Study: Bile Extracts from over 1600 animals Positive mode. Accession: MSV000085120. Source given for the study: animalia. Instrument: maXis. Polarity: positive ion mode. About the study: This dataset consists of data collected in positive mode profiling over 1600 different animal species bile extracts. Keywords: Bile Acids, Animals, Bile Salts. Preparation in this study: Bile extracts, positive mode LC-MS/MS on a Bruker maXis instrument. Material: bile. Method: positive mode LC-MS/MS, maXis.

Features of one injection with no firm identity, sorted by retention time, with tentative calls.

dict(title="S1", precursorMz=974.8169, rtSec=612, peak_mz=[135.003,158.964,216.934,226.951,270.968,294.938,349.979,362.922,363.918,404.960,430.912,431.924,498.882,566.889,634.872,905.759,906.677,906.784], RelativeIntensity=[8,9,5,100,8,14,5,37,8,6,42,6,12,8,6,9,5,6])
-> Tentative composition C63H108NO6+. A better scan would help confirm this. Much of the strong signal is not assigned to this ion.

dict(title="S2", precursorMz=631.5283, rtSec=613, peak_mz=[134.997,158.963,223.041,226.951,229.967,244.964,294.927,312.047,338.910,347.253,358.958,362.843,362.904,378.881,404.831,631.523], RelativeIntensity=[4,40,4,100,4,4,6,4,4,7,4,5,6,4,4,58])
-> Likely inorganic or metal-containing ion. A better scan would help confirm this. Confidence 0.78.

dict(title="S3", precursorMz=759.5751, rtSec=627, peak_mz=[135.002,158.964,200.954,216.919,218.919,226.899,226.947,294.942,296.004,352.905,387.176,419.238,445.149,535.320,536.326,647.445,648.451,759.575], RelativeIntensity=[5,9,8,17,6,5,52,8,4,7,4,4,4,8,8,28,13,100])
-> Tentative composition C42H81NO8P+. What was isolated is the M+1 isotope of that ion.

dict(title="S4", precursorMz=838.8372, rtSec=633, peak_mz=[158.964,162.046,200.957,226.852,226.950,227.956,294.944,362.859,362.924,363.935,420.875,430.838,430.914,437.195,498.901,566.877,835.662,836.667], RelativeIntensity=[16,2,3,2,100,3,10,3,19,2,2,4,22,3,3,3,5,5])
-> Likely salt cluster ion: C12H8O20F6Na11+. Confidence 0.89.

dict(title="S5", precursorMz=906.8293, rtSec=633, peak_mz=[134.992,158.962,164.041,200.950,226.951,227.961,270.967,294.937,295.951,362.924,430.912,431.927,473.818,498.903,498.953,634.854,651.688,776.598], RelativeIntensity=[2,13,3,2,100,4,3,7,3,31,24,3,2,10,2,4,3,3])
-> Likely salt cluster ion: C13H13O26Na14+. Confidence 0.90.

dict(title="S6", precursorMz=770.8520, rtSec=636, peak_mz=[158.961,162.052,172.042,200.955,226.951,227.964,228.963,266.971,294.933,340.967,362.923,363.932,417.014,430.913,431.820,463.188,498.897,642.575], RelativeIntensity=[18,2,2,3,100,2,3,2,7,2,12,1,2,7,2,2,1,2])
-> Likely salt cluster ion: C11H7O18F6Na10+. A better scan would help confirm this. Confidence 0.88.

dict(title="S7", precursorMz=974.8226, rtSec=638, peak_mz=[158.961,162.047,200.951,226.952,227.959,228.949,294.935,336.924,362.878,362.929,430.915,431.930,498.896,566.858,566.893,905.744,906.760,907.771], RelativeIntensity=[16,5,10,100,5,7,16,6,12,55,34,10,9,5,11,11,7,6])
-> Tentative composition C63H108NO6+. A better scan would help confirm this. Much of the strong signal is not assigned to this ion.

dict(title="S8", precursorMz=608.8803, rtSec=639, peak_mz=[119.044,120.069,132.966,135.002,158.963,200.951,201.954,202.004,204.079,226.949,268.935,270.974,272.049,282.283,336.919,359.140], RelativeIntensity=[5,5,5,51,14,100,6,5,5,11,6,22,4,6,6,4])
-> Likely inorganic or metal-containing ion. Confidence 0.80.

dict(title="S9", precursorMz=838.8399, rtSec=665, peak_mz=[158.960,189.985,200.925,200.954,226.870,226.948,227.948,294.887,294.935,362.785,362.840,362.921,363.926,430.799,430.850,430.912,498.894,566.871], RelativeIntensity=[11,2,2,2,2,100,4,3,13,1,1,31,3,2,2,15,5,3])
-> Likely salt cluster ion: C12H8O20F6Na11+. Confidence 0.89.

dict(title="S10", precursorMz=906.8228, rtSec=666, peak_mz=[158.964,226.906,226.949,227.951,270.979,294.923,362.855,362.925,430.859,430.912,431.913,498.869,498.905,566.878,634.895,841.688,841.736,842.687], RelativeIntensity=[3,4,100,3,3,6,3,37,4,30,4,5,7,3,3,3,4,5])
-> Likely salt cluster ion: C13H13O26Na14+. Confidence 0.90.

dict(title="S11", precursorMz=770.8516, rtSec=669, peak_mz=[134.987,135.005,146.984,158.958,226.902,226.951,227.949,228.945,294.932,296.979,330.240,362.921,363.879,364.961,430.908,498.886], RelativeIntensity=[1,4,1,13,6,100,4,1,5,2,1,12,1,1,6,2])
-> Likely salt cluster ion: C11H7O18F6Na10+. A better scan would help confirm this. Confidence 0.88.

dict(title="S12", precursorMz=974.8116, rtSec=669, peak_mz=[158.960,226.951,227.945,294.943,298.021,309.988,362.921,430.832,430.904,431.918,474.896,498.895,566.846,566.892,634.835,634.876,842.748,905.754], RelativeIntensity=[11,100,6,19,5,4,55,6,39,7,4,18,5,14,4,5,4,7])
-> Tentative composition C63H108NO6+. A better scan would help confirm this. Much of the strong signal is not assigned to this ion.

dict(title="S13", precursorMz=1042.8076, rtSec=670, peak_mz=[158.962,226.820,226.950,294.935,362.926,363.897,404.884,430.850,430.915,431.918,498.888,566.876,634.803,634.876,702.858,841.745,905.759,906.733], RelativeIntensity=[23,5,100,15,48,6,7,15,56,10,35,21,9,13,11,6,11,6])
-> Likely salt cluster ion: C15H13O28F3Na15+. A better scan would help confirm this. Confidence 0.69.

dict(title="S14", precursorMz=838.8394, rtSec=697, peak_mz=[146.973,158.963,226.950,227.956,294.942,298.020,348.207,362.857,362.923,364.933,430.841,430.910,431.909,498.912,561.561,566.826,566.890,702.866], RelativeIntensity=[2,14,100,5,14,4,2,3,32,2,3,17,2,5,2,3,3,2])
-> Likely salt cluster ion: C12H8O20F6Na11+. Confidence 0.89.

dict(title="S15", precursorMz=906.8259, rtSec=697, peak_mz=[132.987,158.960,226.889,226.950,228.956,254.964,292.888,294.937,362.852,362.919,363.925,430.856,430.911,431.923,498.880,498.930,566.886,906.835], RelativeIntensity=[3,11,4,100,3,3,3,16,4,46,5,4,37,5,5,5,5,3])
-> Likely salt cluster ion: C13H13O26Na14+. Confidence 0.90.
